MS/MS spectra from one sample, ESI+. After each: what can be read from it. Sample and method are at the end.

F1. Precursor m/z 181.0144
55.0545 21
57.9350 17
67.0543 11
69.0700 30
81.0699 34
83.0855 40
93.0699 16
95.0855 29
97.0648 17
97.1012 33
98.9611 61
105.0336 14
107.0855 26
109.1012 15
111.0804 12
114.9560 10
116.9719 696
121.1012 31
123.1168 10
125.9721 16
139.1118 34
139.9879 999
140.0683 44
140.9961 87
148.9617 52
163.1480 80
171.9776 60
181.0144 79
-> Reads as inorganic or metal-containing ion. (p = 0.80). Retention time: 8.3 min.

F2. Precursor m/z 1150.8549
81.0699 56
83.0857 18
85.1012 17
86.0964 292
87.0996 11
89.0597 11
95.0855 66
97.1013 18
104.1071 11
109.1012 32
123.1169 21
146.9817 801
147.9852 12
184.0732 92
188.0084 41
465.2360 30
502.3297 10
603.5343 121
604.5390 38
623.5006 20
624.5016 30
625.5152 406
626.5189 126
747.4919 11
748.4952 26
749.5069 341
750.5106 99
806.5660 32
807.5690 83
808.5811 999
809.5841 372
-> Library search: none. No formula scored well. Small ions: 95.0855 C7H11+, 86.0964 C5H12N+, 81.0699 C6H9+. Retention time: 8.3 min.

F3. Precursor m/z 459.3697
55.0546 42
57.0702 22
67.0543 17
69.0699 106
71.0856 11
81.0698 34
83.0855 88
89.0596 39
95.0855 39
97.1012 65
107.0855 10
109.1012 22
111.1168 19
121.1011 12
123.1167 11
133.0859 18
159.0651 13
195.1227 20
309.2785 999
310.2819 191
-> A weak lead: FA 18:1 ester of tetraethylene glycol, C26H50O6, [M+H]+. (p = 0.50). Retention time: 8.3 min.
Assigned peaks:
309.2785 C20H37O2+
97.1012 C7H13+
83.0855 C6H11+
69.0699 C5H9+
55.0546 C4H7+

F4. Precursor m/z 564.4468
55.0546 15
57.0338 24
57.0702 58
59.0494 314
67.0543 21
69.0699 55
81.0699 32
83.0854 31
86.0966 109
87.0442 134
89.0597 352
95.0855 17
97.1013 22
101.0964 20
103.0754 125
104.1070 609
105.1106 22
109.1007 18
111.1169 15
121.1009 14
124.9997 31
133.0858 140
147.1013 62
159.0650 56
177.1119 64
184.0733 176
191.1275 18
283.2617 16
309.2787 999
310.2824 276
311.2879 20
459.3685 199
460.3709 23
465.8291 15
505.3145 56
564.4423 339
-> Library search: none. Tentative formulas, best first: C30H62NO8+ 0.70. Assuming C30H62NO8+: peaks explained: 459.3685 C26H51O6+, 309.2787 C20H37O2+, 159.0650 C7H11O4+, 147.1013 C7H15O3+, 103.0754 C5H11O2+, 87.0442 C4H7O2+, 69.0699 C5H9+, 59.0494 C3H7O+, 57.0702 C4H9+. Retention time: 8.3 min.

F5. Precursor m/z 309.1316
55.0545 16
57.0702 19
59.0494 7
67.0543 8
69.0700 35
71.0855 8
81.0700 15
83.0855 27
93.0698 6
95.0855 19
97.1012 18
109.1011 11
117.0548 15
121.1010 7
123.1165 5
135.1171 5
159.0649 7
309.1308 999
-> Best ion formula, uncertain: C14H22NaO6+. A better scan would help confirm this. (p = 0.69). Retention time: 8.3 min.
Assigned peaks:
309.1308 C14H22NaO6+ precursor
159.0649 C7H11O4+
135.1171 C10H15+
123.1165 C9H15+
121.1010 C9H13+
117.0548 C5H9O3+
109.1011 C8H13+
97.1012 C7H13+
95.0855 C7H11+
93.0698 C7H9+
83.0855 C6H11+
81.0700 C6H9+
71.0855 C5H11+
69.0700 C5H9+
67.0543 C5H7+
59.0494 C3H7O+
57.0702 C4H9+
55.0545 C4H7+

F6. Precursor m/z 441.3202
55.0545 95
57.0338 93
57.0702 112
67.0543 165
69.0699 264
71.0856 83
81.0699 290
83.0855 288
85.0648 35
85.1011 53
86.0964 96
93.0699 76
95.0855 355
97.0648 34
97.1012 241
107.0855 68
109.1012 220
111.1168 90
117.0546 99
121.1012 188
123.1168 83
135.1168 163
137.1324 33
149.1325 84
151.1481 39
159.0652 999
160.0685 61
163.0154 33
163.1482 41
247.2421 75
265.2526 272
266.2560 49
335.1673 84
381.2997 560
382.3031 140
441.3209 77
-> Likely formula C25H44O6 ([M+H]+, ion C25H45O6+). Likely class: Glycerolipids. (p = 0.98). Retention time: 8.3 min.
Assigned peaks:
441.3209 C25H45O6+ precursor
381.2997 C23H41O4+
265.2526 C18H33O+
247.2421 C18H31+
163.1482 C12H19+
159.0652 C7H11O4+
149.1325 C11H17+
135.1168 C10H15+
123.1168 C9H15+
121.1012 C9H13+
117.0546 C5H9O3+
111.1168 C8H15+
109.1012 C8H13+
107.0855 C8H11+
97.1012 C7H13+
95.0855 C7H11+
93.0699 C7H9+
85.1011 C6H13+
83.0855 C6H11+
81.0699 C6H9+
71.0856 C5H11+
69.0699 C5H9+
67.0543 C5H7+
57.0702 C4H9+
57.0338 C3H5O+
55.0545 C4H7+

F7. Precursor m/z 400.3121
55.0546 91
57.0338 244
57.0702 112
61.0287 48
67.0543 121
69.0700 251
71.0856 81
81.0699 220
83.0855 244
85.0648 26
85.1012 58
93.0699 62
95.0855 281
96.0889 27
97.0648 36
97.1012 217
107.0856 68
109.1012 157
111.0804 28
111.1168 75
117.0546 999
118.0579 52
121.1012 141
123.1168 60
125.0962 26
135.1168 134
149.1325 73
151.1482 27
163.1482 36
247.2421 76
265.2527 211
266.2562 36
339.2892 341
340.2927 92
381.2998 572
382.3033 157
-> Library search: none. No formula scored well. Small ions: 149.1325 C11H17+, 135.1168 C10H15+, 123.1168 C9H15+, 121.1012 C9H13+, 117.0546 C5H9O3+, 111.1168 C8H15+, 109.1012 C8H13+, 107.0856 C8H11+, 97.1012 C7H13+, 95.0855 C7H11+, 93.0699 C7H9+, 85.1012 C6H13+, 83.0855 C6H11+, 81.0699 C6H9+, 71.0856 C5H11+, 69.0700 C5H9+, 67.0543 C5H7+, 57.0702 C4H9+, 57.0338 C3H5O+, 55.0546 C4H7+. Retention time: 8.4 min.

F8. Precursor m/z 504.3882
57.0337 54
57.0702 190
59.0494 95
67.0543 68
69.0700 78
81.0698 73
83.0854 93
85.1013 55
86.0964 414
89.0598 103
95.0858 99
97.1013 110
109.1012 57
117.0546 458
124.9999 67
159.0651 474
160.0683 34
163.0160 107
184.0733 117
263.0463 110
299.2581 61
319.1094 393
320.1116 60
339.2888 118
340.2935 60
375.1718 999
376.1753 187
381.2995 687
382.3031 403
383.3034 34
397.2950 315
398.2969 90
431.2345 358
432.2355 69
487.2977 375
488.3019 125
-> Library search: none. No formula scored well. Small ions: 117.0546 C5H9O3+, 109.1012 C8H13+, 97.1013 C7H13+, 95.0858 C7H11+, 89.0598 C4H9O2+, 86.0964 C5H12N+, 85.1013 C6H13+, 83.0854 C6H11+, 81.0698 C6H9+, 69.0700 C5H9+, 67.0543 C5H7+, 59.0494 C3H7O+, 57.0702 C4H9+, 57.0337 C3H5O+. Retention time: 8.4 min.

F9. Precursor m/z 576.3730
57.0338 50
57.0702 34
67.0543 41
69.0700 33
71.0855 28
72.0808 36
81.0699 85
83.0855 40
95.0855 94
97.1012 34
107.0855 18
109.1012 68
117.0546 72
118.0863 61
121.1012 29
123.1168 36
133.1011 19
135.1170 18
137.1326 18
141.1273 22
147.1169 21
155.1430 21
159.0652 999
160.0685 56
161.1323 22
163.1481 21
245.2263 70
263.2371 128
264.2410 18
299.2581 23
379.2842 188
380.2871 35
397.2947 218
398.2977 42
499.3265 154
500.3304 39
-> [M+NH4]+ of C29H50O10; a weak lead is 2,3-diacetyloxypropyl 9,10-diacetyloxyoctadecanoate, CCCCCCCCC(OC(C)=O)C(CCCCCCCC(=O)OCC(COC(C)=O)OC(C)=O)OC(C)=O or something close to it. (p = 0.52). Retention time: 8.4 min.
Chance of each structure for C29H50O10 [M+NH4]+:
2,3-diacetyloxypropyl 9,10-diacetyloxyoctadecanoate, CCCCCCCCC(OC(C)=O)C(CCCCCCCC(=O)OCC(COC(C)=O)OC(C)=O)OC(C)=O (0.30)
1,3-diacetyloxypropan-2-yl 9,10-diacetyloxyoctadecanoate, CCCCCCCCC(OC(C)=O)C(CCCCCCCC(=O)OC(COC(C)=O)COC(C)=O)OC(C)=O (0.06)
something else (0.64)
Assigned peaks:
499.3265 C27H47O8+
397.2947 C23H41O5+
379.2842 C23H39O4+
263.2371 C18H31O+
245.2263 C18H29+
159.0652 C7H11O4+
117.0546 C5H9O3+
109.1012 C8H13+
95.0855 C7H11+
81.0699 C6H9+
67.0543 C5H7+
57.0338 C3H5O+

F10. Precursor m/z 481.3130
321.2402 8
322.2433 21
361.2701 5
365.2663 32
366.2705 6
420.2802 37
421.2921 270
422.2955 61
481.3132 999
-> [M+Na]+ of C25H46O7; a weak lead is CCCCCCCCCCCCCCCC(CC(=O)OC(CO)COC(C)=O)OC(C)=O or something close to it. (p = 0.51). Retention time: 8.4 min.
Chance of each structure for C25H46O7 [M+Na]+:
CCCCCCCCCCCCCCCC(CC(=O)OC(CO)COC(C)=O)OC(C)=O (0.16)
something else (0.84)
Assigned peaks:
481.3132 C25H46NaO7+ precursor
421.2921 C23H42NaO5+
365.2663 C20H38NaO4+

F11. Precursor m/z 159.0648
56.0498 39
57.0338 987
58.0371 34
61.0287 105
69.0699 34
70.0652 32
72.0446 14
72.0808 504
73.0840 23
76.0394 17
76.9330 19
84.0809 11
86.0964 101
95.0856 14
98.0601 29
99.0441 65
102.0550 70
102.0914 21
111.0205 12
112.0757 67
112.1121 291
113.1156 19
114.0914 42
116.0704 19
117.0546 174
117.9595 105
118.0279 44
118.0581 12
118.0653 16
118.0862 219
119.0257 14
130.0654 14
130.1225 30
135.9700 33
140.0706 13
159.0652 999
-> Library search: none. No formula scored well. Losses from the precursor: C2H2O to 117.0546. Small ions: 117.0546 C5H9O3+, 102.0550 C4H8NO2+, 99.0441 C5H7O2+, 61.0287 C2H5O2+, 57.0338 C3H5O+. Retention time: 8.4 min.

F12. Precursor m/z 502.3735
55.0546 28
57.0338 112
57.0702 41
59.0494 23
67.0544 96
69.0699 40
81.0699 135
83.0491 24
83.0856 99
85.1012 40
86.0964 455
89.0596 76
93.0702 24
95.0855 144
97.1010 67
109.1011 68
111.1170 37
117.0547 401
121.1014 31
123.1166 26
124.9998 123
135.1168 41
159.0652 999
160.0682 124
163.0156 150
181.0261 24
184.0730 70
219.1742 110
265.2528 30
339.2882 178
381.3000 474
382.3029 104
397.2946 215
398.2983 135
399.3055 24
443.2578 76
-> Best ion formula, uncertain: C27H52NO7+. (p = 0.69). Retention time: 8.4 min.
Assigned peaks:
397.2946 C23H41O5+
381.3000 C23H41O4+
339.2882 C21H39O3+
219.1742 C15H23O+
159.0652 C7H11O4+
135.1168 C10H15+
117.0547 C5H9O3+
109.1011 C8H13+
97.1010 C7H13+
95.0855 C7H11+
85.1012 C6H13+
83.0856 C6H11+
81.0699 C6H9+
69.0699 C5H9+
67.0544 C5H7+
57.0702 C4H9+
57.0338 C3H5O+

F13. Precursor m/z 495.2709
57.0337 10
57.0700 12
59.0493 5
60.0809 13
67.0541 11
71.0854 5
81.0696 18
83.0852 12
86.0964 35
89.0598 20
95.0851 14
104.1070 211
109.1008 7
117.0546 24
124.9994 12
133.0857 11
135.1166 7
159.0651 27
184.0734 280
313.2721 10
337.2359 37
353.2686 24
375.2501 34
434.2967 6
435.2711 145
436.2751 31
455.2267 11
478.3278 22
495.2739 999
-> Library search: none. Tentative formulas, best first: C25H39N2O8+ 0.16. Small ions: 117.0546 C5H9O3+, 104.1070 C5H14NO+, 89.0598 C4H9O2+, 86.0964 C5H12N+, 81.0696 C6H9+. Commonly read as 104.1070 (choline), though other structures fit. Retention time: 8.4 min.

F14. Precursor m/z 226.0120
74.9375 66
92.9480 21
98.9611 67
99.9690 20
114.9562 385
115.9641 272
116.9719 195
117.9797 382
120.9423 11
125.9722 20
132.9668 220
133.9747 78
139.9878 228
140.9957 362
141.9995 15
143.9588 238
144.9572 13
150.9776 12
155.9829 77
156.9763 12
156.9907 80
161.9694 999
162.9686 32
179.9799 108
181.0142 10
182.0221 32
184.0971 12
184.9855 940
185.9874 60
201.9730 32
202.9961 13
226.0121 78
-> Reads as inorganic or metal-containing ion. (p = 0.80). Retention time: 8.5 min.

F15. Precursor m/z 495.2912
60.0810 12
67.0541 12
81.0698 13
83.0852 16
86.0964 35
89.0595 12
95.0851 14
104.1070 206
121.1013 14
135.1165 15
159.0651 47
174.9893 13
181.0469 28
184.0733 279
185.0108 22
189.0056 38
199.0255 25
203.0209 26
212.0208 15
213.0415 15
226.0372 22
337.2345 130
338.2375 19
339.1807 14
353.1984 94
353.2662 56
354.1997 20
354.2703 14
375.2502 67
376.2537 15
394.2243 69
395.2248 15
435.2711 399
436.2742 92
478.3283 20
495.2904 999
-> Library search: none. No formula scored well. Losses from the precursor: C2H4O2 to 435.2711. Small ions: 104.1070 C5H14NO+, 86.0964 C5H12N+. Commonly read as 104.1070 (choline), though other structures fit. Retention time: 8.5 min.

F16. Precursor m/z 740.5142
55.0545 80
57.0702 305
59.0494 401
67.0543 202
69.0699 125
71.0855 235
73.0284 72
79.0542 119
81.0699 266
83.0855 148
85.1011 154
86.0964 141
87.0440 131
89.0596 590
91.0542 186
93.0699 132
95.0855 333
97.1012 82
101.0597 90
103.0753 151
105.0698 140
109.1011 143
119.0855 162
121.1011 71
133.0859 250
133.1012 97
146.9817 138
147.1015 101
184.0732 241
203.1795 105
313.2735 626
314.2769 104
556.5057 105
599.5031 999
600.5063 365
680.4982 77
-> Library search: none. No formula scored well. Small ions: 147.1015 C7H15O3+, 133.1012 C10H13+, 133.0859 C6H13O3+, 121.1011 C9H13+, 119.0855 C9H11+, 109.1011 C8H13+, 105.0698 C8H9+, 103.0753 C5H11O2+, 101.0597 C5H9O2+, 97.1012 C7H13+, 95.0855 C7H11+, 93.0699 C7H9+, 91.0542 C7H7+, 89.0596 C4H9O2+, 87.0440 C4H7O2+, 86.0964 C5H12N+, 85.1011 C6H13+, 83.0855 C6H11+, 81.0699 C6H9+, 79.0542 C6H7+, 73.0284 C3H5O2+, 71.0855 C5H11+, 69.0699 C5H9+, 67.0543 C5H7+, 59.0494 C3H7O+, 57.0702 C4H9+, 55.0545 C4H7+. Commonly read as 133.0859 (polyethylene glycol unit), 91.0542 (benzyl or tropylium), 89.0596 (polyethylene glycol unit), though other structures fit. Retention time: 8.5 min.

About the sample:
Sample origin: Baboon
Mass spectrometer: Q Exactive
Preparation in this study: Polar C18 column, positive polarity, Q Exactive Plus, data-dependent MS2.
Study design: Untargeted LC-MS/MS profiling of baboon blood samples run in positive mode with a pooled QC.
Material: blood
Method: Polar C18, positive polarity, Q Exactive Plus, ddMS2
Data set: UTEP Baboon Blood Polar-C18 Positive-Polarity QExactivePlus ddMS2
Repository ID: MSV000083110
